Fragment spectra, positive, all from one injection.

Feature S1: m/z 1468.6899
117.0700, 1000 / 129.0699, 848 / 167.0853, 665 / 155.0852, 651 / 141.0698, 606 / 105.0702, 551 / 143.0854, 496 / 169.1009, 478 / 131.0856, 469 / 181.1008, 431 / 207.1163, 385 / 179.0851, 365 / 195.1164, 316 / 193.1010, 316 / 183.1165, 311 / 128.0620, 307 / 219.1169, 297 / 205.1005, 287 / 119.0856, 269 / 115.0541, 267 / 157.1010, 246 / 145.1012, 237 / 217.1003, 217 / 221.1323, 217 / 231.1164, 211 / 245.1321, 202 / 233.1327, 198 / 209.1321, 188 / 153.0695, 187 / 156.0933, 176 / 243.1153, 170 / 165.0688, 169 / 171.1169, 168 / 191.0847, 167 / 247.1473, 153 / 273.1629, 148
Small ions: 171.1169 C13H15+, 169.1009 C13H13+, 157.1010 C12H13+, 155.0852 C12H11+, 145.1012 C11H13+, 143.0854 C11H11+, 141.0698 C11H9+, 131.0856 C10H11+, 129.0699 C10H9+, 119.0856 C9H11+, 117.0700 C9H9+, 115.0541 C9H7+, 105.0702 C8H9+. No confident formula. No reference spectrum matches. Retention 7.7 min.

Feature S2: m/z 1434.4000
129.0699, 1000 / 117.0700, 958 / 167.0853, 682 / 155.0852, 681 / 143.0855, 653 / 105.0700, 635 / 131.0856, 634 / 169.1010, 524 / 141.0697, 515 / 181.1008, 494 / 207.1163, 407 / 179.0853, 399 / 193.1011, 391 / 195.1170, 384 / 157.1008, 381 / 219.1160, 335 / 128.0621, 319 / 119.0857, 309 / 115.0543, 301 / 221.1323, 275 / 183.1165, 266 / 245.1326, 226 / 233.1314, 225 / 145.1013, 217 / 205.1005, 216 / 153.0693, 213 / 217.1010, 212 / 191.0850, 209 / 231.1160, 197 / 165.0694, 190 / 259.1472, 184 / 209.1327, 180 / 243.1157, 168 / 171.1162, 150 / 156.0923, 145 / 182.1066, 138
Small ions: 171.1162 C13H15+, 169.1010 C13H13+, 157.1008 C12H13+, 155.0852 C12H11+, 145.1013 C11H13+, 143.0855 C11H11+, 141.0697 C11H9+, 131.0856 C10H11+, 129.0699 C10H9+, 119.0857 C9H11+, 117.0700 C9H9+, 115.0543 C9H7+, 105.0700 C8H9+. No confident formula. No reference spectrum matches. Retention 7.7 min.

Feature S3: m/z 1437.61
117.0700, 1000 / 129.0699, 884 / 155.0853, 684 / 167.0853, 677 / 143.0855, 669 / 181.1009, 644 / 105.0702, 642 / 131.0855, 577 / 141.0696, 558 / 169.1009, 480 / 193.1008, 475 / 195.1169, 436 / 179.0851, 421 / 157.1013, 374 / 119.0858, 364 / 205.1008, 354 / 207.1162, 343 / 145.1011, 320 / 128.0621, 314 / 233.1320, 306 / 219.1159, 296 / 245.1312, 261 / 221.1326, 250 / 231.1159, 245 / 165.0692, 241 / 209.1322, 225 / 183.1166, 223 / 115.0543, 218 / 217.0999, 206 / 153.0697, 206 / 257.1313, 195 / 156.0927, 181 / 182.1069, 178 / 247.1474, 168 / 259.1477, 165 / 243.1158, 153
Small ions: 169.1009 C13H13+, 157.1013 C12H13+, 155.0853 C12H11+, 145.1011 C11H13+, 143.0855 C11H11+, 141.0696 C11H9+, 131.0855 C10H11+, 129.0699 C10H9+, 119.0858 C9H11+, 117.0700 C9H9+, 115.0543 C9H7+, 105.0702 C8H9+. No confident formula. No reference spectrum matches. Retention 7.7 min.

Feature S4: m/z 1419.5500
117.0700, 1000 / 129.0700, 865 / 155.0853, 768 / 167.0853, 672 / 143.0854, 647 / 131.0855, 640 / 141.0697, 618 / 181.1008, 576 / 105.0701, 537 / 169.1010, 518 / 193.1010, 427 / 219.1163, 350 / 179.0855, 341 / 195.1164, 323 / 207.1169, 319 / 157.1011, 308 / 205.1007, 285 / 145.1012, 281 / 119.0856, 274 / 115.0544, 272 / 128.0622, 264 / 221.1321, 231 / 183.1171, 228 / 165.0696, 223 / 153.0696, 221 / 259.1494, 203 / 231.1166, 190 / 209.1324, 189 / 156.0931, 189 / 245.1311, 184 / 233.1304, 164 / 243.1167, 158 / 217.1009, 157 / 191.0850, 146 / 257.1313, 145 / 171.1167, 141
Small ions: 171.1167 C13H15+, 169.1010 C13H13+, 157.1011 C12H13+, 155.0853 C12H11+, 145.1012 C11H13+, 143.0854 C11H11+, 141.0697 C11H9+, 131.0855 C10H11+, 129.0700 C10H9+, 119.0856 C9H11+, 117.0700 C9H9+, 115.0544 C9H7+, 105.0701 C8H9+. No confident formula. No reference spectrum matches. Retention 7.7 min.

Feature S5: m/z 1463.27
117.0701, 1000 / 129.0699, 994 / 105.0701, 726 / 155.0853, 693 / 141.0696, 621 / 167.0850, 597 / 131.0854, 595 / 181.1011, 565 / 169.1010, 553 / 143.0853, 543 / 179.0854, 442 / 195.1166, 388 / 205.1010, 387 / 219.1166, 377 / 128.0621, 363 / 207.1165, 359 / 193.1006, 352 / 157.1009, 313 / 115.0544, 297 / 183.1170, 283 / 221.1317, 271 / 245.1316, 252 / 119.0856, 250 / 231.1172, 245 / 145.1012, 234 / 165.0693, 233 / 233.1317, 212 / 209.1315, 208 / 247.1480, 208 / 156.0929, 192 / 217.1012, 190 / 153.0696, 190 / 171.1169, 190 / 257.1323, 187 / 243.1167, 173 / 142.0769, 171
Small ions: 171.1169 C13H15+, 169.1010 C13H13+, 157.1009 C12H13+, 155.0853 C12H11+, 145.1012 C11H13+, 143.0853 C11H11+, 141.0696 C11H9+, 131.0854 C10H11+, 129.0699 C10H9+, 119.0856 C9H11+, 117.0701 C9H9+, 115.0544 C9H7+, 105.0701 C8H9+. No confident formula. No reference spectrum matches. Retention 7.7 min.

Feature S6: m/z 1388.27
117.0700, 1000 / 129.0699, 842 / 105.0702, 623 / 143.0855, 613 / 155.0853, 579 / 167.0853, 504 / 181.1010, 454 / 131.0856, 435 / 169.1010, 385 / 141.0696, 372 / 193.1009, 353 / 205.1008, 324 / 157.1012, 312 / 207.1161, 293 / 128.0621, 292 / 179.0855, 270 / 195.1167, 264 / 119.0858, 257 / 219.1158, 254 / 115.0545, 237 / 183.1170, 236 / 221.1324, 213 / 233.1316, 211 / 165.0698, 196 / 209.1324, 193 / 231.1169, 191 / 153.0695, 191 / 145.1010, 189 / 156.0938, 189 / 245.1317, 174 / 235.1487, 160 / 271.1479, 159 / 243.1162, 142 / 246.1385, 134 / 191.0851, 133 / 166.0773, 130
Small ions: 169.1010 C13H13+, 157.1012 C12H13+, 155.0853 C12H11+, 145.1010 C11H13+, 143.0855 C11H11+, 141.0696 C11H9+, 131.0856 C10H11+, 129.0699 C10H9+, 119.0858 C9H11+, 117.0700 C9H9+, 115.0545 C9H7+, 105.0702 C8H9+. No confident formula. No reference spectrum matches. Retention 7.7 min.

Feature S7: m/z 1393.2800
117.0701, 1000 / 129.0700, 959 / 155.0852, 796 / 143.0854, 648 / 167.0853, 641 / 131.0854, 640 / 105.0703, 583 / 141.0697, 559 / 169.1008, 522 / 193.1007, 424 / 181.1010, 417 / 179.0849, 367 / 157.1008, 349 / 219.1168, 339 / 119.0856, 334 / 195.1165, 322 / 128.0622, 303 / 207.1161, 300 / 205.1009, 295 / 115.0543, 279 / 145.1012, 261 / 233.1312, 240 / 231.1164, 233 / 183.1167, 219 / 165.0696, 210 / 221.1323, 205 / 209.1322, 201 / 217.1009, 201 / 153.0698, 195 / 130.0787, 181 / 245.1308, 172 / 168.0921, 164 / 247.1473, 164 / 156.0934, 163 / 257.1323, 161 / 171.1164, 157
Small ions: 171.1164 C13H15+, 169.1008 C13H13+, 157.1008 C12H13+, 155.0852 C12H11+, 145.1012 C11H13+, 143.0854 C11H11+, 141.0697 C11H9+, 131.0854 C10H11+, 129.0700 C10H9+, 119.0856 C9H11+, 117.0701 C9H9+, 115.0543 C9H7+, 105.0703 C8H9+. No confident formula. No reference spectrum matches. Retention 7.7 min.

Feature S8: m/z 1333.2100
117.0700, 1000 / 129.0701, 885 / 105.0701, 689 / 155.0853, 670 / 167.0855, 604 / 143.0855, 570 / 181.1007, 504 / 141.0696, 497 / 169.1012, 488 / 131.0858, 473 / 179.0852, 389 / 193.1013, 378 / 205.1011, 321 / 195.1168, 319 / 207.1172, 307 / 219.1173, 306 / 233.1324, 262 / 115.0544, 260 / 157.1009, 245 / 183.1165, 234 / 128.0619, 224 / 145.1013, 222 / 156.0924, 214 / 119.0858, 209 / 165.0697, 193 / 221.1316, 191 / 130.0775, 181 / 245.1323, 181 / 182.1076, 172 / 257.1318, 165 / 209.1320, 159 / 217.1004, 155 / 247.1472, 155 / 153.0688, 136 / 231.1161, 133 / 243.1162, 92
Small ions: 169.1012 C13H13+, 157.1009 C12H13+, 155.0853 C12H11+, 145.1013 C11H13+, 143.0855 C11H11+, 141.0696 C11H9+, 131.0858 C10H11+, 129.0701 C10H9+, 119.0858 C9H11+, 117.0700 C9H9+, 115.0544 C9H7+, 105.0701 C8H9+. No confident formula. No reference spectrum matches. Retention 7.7 min.

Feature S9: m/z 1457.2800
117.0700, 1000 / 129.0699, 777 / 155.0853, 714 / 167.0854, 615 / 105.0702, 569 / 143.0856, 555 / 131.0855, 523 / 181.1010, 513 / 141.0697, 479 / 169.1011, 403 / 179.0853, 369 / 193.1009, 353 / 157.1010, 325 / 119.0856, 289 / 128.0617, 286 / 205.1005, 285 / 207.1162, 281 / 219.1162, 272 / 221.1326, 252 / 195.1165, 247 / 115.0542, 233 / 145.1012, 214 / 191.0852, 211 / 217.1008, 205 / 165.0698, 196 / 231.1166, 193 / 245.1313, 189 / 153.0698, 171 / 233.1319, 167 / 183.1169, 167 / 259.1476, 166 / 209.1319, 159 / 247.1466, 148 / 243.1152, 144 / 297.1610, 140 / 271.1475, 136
Small ions: 169.1011 C13H13+, 157.1010 C12H13+, 155.0853 C12H11+, 145.1012 C11H13+, 143.0856 C11H11+, 141.0697 C11H9+, 131.0855 C10H11+, 129.0699 C10H9+, 119.0856 C9H11+, 117.0700 C9H9+, 115.0542 C9H7+, 105.0702 C8H9+. No confident formula. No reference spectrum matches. Retention 7.7 min.

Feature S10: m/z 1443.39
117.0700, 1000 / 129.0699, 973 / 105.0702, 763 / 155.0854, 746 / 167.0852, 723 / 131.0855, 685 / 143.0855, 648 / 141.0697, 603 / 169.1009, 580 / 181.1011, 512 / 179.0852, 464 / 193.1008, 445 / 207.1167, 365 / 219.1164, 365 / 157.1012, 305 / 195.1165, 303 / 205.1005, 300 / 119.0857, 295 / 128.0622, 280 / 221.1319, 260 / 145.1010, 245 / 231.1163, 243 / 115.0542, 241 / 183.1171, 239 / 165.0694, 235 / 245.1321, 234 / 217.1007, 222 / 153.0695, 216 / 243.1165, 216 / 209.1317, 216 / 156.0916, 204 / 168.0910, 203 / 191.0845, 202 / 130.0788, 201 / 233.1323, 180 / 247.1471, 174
Small ions: 169.1009 C13H13+, 157.1012 C12H13+, 155.0854 C12H11+, 145.1010 C11H13+, 143.0855 C11H11+, 141.0697 C11H9+, 131.0855 C10H11+, 129.0699 C10H9+, 119.0857 C9H11+, 117.0700 C9H9+, 115.0542 C9H7+, 105.0702 C8H9+. No confident formula. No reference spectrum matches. Retention 7.7 min.

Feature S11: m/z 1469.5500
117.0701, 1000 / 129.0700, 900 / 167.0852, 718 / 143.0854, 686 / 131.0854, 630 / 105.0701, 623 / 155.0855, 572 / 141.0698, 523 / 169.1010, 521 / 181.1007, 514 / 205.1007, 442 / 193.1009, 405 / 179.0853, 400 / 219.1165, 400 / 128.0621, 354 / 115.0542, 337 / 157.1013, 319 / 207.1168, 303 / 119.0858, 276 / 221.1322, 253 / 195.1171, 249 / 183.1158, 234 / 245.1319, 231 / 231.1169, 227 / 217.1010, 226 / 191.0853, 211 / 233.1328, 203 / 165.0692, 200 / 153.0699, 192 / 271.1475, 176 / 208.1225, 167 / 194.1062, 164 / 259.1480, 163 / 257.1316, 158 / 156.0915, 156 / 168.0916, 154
Small ions: 169.1010 C13H13+, 157.1013 C12H13+, 155.0855 C12H11+, 143.0854 C11H11+, 141.0698 C11H9+, 131.0854 C10H11+, 129.0700 C10H9+, 119.0858 C9H11+, 117.0701 C9H9+, 115.0542 C9H7+, 105.0701 C8H9+. No confident formula. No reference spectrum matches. Retention 7.8 min.

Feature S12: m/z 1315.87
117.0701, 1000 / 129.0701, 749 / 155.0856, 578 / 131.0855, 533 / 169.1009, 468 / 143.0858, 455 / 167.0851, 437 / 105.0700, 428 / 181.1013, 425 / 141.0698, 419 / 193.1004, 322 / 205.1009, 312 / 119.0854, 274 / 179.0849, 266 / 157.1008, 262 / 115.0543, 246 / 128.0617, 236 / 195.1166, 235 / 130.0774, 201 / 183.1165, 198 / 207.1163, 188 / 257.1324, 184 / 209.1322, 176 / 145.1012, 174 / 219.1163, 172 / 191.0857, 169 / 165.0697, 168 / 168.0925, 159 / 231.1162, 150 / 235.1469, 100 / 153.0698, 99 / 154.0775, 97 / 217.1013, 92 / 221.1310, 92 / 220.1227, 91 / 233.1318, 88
Small ions: 169.1009 C13H13+, 157.1008 C12H13+, 155.0856 C12H11+, 145.1012 C11H13+, 143.0858 C11H11+, 141.0698 C11H9+, 131.0855 C10H11+, 129.0701 C10H9+, 119.0854 C9H11+, 117.0701 C9H9+, 115.0543 C9H7+, 105.0700 C8H9+. No confident formula. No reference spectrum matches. Retention 7.8 min.

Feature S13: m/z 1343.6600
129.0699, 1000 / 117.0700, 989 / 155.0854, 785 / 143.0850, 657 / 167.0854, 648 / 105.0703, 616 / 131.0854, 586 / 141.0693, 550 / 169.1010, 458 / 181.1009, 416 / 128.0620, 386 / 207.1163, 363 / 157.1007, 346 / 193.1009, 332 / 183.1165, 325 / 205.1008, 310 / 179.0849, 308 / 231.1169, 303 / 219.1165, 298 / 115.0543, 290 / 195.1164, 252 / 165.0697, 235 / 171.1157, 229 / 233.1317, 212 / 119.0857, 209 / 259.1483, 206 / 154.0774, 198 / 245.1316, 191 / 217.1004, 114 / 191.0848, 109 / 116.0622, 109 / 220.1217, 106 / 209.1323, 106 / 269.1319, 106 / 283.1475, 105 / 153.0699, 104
Small ions: 169.1010 C13H13+, 157.1007 C12H13+, 155.0854 C12H11+, 143.0850 C11H11+, 141.0693 C11H9+, 131.0854 C10H11+, 129.0699 C10H9+, 119.0857 C9H11+, 117.0700 C9H9+, 115.0543 C9H7+, 105.0703 C8H9+. No confident formula. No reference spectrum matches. Retention 7.8 min.

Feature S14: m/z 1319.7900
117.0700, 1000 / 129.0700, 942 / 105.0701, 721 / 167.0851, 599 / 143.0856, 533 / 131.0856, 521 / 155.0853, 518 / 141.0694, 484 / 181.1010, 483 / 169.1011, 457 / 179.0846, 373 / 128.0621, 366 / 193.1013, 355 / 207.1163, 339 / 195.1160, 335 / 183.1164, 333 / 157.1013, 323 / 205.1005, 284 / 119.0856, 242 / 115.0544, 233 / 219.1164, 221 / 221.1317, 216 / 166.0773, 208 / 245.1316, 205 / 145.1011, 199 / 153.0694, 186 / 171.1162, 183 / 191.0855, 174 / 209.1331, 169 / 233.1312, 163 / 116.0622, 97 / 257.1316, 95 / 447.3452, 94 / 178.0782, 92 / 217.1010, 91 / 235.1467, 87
Small ions: 171.1162 C13H15+, 169.1011 C13H13+, 157.1013 C12H13+, 155.0853 C12H11+, 145.1011 C11H13+, 143.0856 C11H11+, 141.0694 C11H9+, 131.0856 C10H11+, 129.0700 C10H9+, 119.0856 C9H11+, 117.0700 C9H9+, 115.0544 C9H7+, 105.0701 C8H9+. No confident formula. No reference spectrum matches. Retention 7.8 min.

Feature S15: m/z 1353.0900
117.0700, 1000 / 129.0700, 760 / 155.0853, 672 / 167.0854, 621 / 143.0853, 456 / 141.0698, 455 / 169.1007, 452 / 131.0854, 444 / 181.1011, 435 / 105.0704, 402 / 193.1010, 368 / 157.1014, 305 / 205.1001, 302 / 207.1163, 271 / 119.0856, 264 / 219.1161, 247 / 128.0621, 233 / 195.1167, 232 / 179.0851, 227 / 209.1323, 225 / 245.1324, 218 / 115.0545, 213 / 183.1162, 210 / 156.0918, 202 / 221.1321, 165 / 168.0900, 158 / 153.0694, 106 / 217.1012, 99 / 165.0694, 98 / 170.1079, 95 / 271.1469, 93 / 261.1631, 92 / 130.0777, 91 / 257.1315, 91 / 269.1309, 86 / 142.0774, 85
Small ions: 169.1007 C13H13+, 157.1014 C12H13+, 155.0853 C12H11+, 143.0853 C11H11+, 141.0698 C11H9+, 131.0854 C10H11+, 129.0700 C10H9+, 119.0856 C9H11+, 117.0700 C9H9+, 115.0545 C9H7+, 105.0704 C8H9+. No confident formula. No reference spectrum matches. Retention 7.8 min.

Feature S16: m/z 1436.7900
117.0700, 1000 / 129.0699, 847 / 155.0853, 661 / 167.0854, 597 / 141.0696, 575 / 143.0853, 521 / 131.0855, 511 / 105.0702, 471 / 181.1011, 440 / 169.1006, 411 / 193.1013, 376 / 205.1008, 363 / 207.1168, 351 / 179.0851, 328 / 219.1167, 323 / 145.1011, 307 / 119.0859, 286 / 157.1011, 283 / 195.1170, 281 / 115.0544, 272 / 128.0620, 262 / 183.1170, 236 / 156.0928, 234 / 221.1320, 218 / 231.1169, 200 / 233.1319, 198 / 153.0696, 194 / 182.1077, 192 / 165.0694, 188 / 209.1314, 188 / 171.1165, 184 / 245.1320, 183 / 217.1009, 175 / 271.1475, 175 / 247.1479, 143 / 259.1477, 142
Small ions: 171.1165 C13H15+, 169.1006 C13H13+, 157.1011 C12H13+, 155.0853 C12H11+, 145.1011 C11H13+, 143.0853 C11H11+, 141.0696 C11H9+, 131.0855 C10H11+, 129.0699 C10H9+, 119.0859 C9H11+, 117.0700 C9H9+, 115.0544 C9H7+, 105.0702 C8H9+. No confident formula. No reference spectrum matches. Retention 7.8 min.

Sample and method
Listed for the study as a whole: Homo sapiens, Felis catus
Mass spectrometer: qExactive
Preparation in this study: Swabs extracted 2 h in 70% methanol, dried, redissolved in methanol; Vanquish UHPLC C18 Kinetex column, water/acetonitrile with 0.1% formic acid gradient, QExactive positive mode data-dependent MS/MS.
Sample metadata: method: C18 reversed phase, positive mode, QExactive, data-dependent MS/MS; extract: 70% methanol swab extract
Dataset: Fermentation Festival Samples GNPS
Repository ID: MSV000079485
